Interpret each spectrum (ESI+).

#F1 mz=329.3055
+++ [30-100%]: 257.2466 [C16H33O2+ (C4H8O lost)]
++ [10-30%]: 313.2941	312.2607	311.2919 [C20H39O2+ (H2O lost)]	298.2863	275.2599 [C16H35O3+ (C4H6 lost)]	258.2490	244.1190	239.2303	221.2275
-> Tentative composition C20H41O3+. Confidence 0.80. Observed at 486 s.
Candidates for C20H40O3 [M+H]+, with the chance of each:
2-hydroxybutyl hexadecanoate, CCCCCCCCCCCCCCCC(=O)OCC(O)CC: 0.05
1-methoxypropan-2-yl hexadecanoate, CCCCCCCCCCCCCCCC(=O)OC(C)COC: 0.04
1-hydroxybutan-2-yl hexadecanoate, CCCCCCCCCCCCCCCC(=O)OC(CC)CO: 0.03
not listed: 0.88

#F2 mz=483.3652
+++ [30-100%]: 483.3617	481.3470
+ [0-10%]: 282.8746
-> Tentative composition C26H52NaO6+. Another ion of the same compound would help confirm this. Observed at 481 s.

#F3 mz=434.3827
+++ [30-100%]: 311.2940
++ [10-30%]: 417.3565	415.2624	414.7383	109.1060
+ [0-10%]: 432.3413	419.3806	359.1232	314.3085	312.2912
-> Tentative composition C24H52NO5+. Much of the strong signal is not assigned to this ion. Observed at 494 s.

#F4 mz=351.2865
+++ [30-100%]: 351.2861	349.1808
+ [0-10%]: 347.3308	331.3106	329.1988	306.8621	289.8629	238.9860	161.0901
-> Tentative composition C20H40NaO3+. Another ion of the same compound would help confirm this. Observed at 485 s.

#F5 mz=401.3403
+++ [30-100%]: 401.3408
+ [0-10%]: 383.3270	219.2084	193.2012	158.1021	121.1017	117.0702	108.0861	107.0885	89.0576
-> Tentative composition C27H45O2+. Observed at 487 s.

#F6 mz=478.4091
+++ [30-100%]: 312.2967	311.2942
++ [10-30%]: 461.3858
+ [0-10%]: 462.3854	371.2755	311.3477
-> The ion is C26H56NO6+. Much of the strong signal is not assigned to this ion. Observed at 493 s.

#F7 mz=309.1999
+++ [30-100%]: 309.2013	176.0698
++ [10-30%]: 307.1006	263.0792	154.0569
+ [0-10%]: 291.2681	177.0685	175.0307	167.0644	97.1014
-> Small ions: 97.1014 C7H13+. Observed at 472 s.

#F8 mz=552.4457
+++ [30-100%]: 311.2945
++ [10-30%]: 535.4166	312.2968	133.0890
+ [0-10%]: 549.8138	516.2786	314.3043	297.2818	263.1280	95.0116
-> Ion C29H62NO8+, likely [M+NH4]+ of C29H58O8; structure open. Observed at 474 s.

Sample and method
Species: Homo sapiens
MS platform: maXis
This injection: clinical group: healthy; method: C18 reverse phase, ESI positive, maXis; extract: ethanol-water 1:1; material: facial skin swab
Dataset: Shiseido skin samples
